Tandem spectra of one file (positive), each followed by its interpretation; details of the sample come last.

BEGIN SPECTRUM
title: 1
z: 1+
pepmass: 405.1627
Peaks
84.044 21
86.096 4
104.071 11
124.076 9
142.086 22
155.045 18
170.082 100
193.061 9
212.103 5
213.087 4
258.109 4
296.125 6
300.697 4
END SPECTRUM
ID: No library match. Ranked ion formulas (unconfirmed): C15H25N4O9+ (score 0.15, explains 96%). Fragments with one fitting formula: 170.082 C8H12NO3+, 155.045 C6H7N2O3+, 142.086 C7H12NO2+, 124.076 C7H10NO+, 104.071 C4H10NO2+, 84.044 C4H6NO+. Commonly read as 84.044 (glutamate or glutamine fragment), though other structures fit. Retention 118 s.

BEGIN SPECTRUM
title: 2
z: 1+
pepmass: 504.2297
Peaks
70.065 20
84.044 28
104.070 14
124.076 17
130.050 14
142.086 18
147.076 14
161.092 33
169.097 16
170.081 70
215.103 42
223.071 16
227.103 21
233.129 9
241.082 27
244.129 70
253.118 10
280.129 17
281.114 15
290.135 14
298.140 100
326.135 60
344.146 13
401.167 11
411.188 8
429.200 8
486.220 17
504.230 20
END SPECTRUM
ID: Best ion formula, uncertain: C20H34N5O10+. The call may need more than this one scan. Retention 120 s.
Annotated peaks: 70.065: C4H8N+; 84.044: C4H6NO+; 104.070: C4H10NO2+; 124.076: C7H10NO+; 130.050: C5H8NO3+; 142.086: C7H12NO2+; 147.076: C5H11N2O3+; 161.092: C6H13N2O3+; 169.097: C8H13N2O2+; 170.081: C8H12NO3+; 215.103: C9H15N2O4+; 223.071: C10H11N2O4+; 227.103: C10H15N2O4+; 233.129: C13H17N2O2+; 241.082: C10H13N2O5+; 244.129: C10H18N3O4+; 253.118: C12H17N2O4+; 280.129: C13H18N3O4+; 281.114: C13H17N2O5+; 290.135: C11H20N3O6+; 298.140: C13H20N3O5+; 326.135: C14H20N3O6+; 344.146: C14H22N3O7+; 401.167: C16H25N4O8+; 411.188: C18H27N4O7+ (C2H7NO3 lost); 486.220: C20H32N5O9+ (H2O lost); 504.230: C20H34N5O10+ (precursor)

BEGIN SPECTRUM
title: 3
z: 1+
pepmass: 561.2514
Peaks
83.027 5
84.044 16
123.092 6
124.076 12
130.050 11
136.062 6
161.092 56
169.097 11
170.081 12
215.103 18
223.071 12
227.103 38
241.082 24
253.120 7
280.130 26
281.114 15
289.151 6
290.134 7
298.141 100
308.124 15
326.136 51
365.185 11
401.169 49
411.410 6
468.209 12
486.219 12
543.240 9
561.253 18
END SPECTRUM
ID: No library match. Ranked ion formulas (unconfirmed): C22H37N6O11+ (score 0.12, explains 100%). Precursor loses C2H5NO2 to 486.219. Fragments with one fitting formula: 170.081 C8H12NO3+, 169.097 C8H13N2O2+, 161.092 C6H13N2O3+, 130.050 C5H8NO3+, 124.076 C7H10NO+, 123.092 C7H11N2+, 84.044 C4H6NO+. Commonly read as 84.044 (glutamate or glutamine fragment), though other structures fit. Retention 108 s.

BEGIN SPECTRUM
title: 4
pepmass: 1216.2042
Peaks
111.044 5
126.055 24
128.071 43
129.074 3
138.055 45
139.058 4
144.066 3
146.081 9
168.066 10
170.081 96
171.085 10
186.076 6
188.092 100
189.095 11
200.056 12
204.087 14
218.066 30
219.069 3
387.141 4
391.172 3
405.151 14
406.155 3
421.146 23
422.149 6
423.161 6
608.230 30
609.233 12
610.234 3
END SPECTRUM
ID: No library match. No formula scored well. Fragments with one fitting formula: 170.081 C8H12NO3+, 168.066 C8H10NO3+, 146.081 C6H12NO3+, 138.055 C7H8NO2+, 128.071 C6H10NO2+, 126.055 C6H8NO2+, 111.044 C6H7O2+. Retention 109 s.

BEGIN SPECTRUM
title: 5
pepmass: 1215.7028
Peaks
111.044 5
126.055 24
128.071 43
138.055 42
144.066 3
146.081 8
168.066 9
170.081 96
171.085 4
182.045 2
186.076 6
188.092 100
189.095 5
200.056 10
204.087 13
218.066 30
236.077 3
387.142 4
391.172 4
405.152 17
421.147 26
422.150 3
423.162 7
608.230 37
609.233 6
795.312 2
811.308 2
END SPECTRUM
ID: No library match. No formula scored well. Fragments with one fitting formula: 170.081 C8H12NO3+, 168.066 C8H10NO3+, 146.081 C6H12NO3+, 138.055 C7H8NO2+, 128.071 C6H10NO2+, 126.055 C6H8NO2+, 111.044 C6H7O2+. Retention 109 s.

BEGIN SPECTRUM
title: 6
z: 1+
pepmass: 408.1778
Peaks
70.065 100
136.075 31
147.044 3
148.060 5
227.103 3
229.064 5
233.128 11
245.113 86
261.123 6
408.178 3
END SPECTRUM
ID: Likely Tyr-Pro-Glu, NC(Cc1ccc(O)cc1)C(=O)N1CCCC1C(=O)NC(CCC(=O)O)C(=O)O or a close isomer (C19H25N3O7, [M+H]+). Class: Polypeptides. Retention 118 s.
Structure candidates for C19H25N3O7 [M+H]+, most likely first: Tyr-Pro-Glu, NC(Cc1ccc(O)cc1)C(=O)N1CCCC1C(=O)NC(CCC(=O)O)C(=O)O: 0.77; something else: 0.23
Annotated peaks: 70.065: C4H8N+; 136.075: C8H10NO+; 148.060: C5H10NO4+; 229.064: C17H9O+; 233.128: C13H17N2O2+; 245.113: C10H17N2O5+; 261.123: C14H17N2O3+; 408.178: C19H26N3O7+ (precursor)

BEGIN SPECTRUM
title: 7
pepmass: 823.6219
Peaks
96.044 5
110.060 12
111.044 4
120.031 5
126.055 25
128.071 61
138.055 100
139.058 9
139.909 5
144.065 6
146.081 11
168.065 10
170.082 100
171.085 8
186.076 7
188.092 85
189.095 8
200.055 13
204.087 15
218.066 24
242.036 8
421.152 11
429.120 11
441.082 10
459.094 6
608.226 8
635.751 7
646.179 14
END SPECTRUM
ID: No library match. No formula scored well. Fragments with one fitting formula: 170.082 C8H12NO3+, 146.081 C6H12NO3+, 144.065 C6H10NO3+, 138.055 C7H8NO2+, 128.071 C6H10NO2+, 126.055 C6H8NO2+, 110.060 C6H8NO+. Retention 112 s.

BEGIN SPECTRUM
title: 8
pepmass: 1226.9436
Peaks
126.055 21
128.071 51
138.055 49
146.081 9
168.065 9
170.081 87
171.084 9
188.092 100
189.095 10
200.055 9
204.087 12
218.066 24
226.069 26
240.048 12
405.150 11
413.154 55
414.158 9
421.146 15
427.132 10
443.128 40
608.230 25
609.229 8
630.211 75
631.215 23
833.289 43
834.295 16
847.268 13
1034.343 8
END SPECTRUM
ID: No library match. No formula scored well. Fragments with one fitting formula: 170.081 C8H12NO3+, 168.065 C8H10NO3+, 146.081 C6H12NO3+, 138.055 C7H8NO2+, 128.071 C6H10NO2+, 126.055 C6H8NO2+. Retention 121 s.

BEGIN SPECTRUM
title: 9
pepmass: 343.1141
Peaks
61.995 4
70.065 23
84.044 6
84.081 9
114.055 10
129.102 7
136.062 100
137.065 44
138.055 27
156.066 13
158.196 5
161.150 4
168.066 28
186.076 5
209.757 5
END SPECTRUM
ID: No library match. No formula scored well. Fragments with one fitting formula: 168.066 C8H10NO3+, 156.066 C7H10NO3+, 138.055 C7H8NO2+, 136.062 C5H6N5+, 129.102 C6H13N2O+, 114.055 C5H8NO2+, 84.081 C5H10N+, 84.044 C4H6NO+, 70.065 C4H8N+. Commonly read as 136.062 (protonated adenine), 70.065 (proline immonium), though other structures fit. Retention 102 s.

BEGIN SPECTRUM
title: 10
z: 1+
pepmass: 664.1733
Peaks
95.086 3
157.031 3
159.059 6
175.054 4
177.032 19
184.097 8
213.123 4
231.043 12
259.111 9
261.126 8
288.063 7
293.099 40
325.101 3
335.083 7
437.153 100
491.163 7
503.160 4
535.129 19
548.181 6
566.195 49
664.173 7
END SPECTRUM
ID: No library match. No formula scored well. Precursor loses H3PO4 to 566.195, C5H7NO3 to 535.129. Retention 112 s.

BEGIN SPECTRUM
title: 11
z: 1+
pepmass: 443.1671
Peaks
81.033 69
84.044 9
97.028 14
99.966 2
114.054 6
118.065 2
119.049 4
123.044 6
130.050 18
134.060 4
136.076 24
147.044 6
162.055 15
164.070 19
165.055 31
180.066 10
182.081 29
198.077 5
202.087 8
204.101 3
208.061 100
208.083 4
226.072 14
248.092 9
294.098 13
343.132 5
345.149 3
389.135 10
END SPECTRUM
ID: Best ion formula, uncertain: C19H27N2O10+. Retention 114 s.
Annotated peaks: 81.033: C5H5O+; 84.044: C4H6NO+; 97.028: C5H5O2+; 114.054: C5H8NO2+; 119.049: C8H7O+; 123.044: C7H7O2+; 130.050: C5H8NO3+; 134.060: C8H8NO+; 136.076: C8H10NO+; 147.044: C9H7O2+; 162.055: C9H8NO2+; 164.070: C9H10NO2+; 165.055: C9H9O3+; 180.066: C9H10NO3+; 182.081: C9H12NO3+; 198.077: C9H12NO4+; 202.087: C12H12NO2+; 208.061: C10H10NO4+; 248.092: C13H14NO4+; 294.098: C17H14N2O3+•; 389.135: C19H21N2O7+ (3 H2O lost)

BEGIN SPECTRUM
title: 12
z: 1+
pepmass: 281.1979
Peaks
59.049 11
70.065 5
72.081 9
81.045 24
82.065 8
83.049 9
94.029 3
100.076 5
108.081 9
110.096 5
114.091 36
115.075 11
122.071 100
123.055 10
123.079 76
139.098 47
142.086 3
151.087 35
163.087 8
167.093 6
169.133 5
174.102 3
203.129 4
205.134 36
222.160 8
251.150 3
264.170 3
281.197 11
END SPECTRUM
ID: Composition C14H25N4O2+; not identified further. A better scan would help confirm this. Retention 123 s.
Annotated peaks: 59.049: C3H7O+; 70.065: C4H8N+; 72.081: C4H10N+; 81.045: C4H5N2+; 82.065: C5H8N+; 83.049: C5H7O+; 100.076: C5H10NO+; 108.081: C7H10N+; 110.096: C7H12N+; 114.091: C6H12NO+; 115.075: C6H11O2+; 122.071: C6H8N3+; 123.055: C6H7N2O+; 123.079: C6H9N3+•; 139.098: C6H11N4+; 151.087: C8H11N2O+; 163.087: C9H11N2O+; 167.093: C7H11N4O+; 169.133: C9H17N2O+; 203.129: C11H15N4+ (C3H10O2 lost); 205.134: C12H17N2O+ (C2H8N2O lost); 222.160: C12H20N3O+ (C2H5NO lost); 281.197: C14H25N4O2+ (precursor)

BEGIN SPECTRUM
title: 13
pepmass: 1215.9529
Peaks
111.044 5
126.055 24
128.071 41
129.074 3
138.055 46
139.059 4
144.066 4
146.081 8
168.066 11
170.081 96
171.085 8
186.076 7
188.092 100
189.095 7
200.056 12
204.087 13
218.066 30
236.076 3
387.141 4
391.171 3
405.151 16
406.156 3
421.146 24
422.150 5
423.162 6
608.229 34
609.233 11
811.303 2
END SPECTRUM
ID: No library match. No formula scored well. Fragments with one fitting formula: 170.081 C8H12NO3+, 168.066 C8H10NO3+, 146.081 C6H12NO3+, 138.055 C7H8NO2+, 128.071 C6H10NO2+, 126.055 C6H8NO2+, 111.044 C6H7O2+. Retention 121 s.

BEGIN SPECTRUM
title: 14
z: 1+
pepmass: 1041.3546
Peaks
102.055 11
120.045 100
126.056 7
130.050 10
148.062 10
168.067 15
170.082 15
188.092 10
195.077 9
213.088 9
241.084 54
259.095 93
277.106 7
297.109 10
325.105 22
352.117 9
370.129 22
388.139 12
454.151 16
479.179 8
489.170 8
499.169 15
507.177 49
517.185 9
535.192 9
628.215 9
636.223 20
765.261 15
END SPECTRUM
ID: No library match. No formula scored well. Fragments with one fitting formula: 148.062 C6H6N5+, 130.050 C5H8NO3+, 102.055 C4H8NO2+. Retention 125 s.

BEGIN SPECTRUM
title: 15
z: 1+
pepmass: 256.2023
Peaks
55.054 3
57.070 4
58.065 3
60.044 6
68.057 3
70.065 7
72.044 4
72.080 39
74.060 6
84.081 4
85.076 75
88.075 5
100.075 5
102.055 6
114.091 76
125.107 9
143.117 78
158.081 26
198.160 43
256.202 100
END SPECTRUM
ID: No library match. Ranked ion formulas (unconfirmed): C13H26N3O2+ (score 0.79, explains 91%). Top candidate: [M+H]+ of C13H25N3O2. Assuming C13H26N3O2+: fragment formulas: 198.160 C10H20N3O+, 143.117 C7H15N2O+, 125.107 C7H13N2+, 114.091 C6H12NO+, 102.055 C4H8NO2+, 100.075 C5H10NO+, 88.075 C4H10NO+, 85.076 C4H9N2+, 84.081 C5H10N+, 74.060 C3H8NO+, 72.080 C4H10N+, 72.044 C3H6NO+, 70.065 C4H8N+, 60.044 C2H6NO+, 57.070 C4H9+. Retention 116 s.

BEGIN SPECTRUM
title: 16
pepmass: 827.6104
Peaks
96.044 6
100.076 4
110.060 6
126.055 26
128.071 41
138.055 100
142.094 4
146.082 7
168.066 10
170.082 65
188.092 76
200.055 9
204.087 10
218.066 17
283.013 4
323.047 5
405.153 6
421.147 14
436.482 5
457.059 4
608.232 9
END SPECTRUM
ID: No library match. No formula scored well. Fragments with one fitting formula: 170.082 C8H12NO3+, 168.066 C8H10NO3+, 138.055 C7H8NO2+, 128.071 C6H10NO2+, 126.055 C6H8NO2+, 110.060 C6H8NO+, 96.044 C5H6NO+. Retention 113 s.

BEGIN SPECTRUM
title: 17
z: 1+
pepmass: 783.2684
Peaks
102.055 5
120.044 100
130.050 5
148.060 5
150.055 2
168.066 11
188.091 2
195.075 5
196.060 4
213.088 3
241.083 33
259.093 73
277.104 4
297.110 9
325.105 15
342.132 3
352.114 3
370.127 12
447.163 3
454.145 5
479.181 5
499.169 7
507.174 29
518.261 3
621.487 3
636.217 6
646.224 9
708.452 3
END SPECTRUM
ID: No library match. No formula scored well. Fragments with one fitting formula: 168.066 C8H10NO3+, 102.055 C4H8NO2+. Retention 114 s.

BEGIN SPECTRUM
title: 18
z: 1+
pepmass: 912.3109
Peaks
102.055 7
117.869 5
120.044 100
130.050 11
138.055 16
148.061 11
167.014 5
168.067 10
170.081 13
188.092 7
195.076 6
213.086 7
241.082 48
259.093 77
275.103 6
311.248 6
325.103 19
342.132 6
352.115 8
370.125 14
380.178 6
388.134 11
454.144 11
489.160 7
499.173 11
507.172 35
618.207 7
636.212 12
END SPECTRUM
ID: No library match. No formula scored well. Fragments with one fitting formula: 170.081 C8H12NO3+, 138.055 C7H8NO2+, 130.050 C5H8NO3+, 102.055 C4H8NO2+. Retention 113 s.

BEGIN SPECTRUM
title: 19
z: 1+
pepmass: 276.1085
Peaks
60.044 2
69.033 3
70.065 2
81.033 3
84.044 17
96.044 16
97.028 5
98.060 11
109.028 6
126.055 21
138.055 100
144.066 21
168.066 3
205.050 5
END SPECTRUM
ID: Tentatively N-Acetylmuramic Acid, CC(=O)NC1C(O)OC(CO)C(O)C1OC(C)C(=O)O (C11H19NO8, [M+H-H2O]+). Class: Organooxygen compounds. Retention 104 s.
Structure candidates, most likely first: N-Acetylmuramic Acid, CC(=O)NC1C(O)OC(CO)C(O)C1OC(C)C(=O)O as [M+H-H2O]+: 0.62; CC(O)=NC1C2OCC(O2)C(O)C1OC(C)C(=O)O as [M+H]+: 0.13; something else: 0.25
Annotated peaks: 84.044: C4H6NO+; 96.044: C5H6NO+; 97.028: C5H5O2+; 98.060: C5H8NO+; 109.028: C6H5O2+; 126.055: C6H8NO2+; 138.055: C7H8NO2+; 144.066: C6H10NO3+

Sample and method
Sample origin: Escherichia coli
Instrument: Orbitrap ID-X
This injection: extract: methanol pellet extraction; medium: M20; method: Orbitrap ID-X LC-MS/MS
Data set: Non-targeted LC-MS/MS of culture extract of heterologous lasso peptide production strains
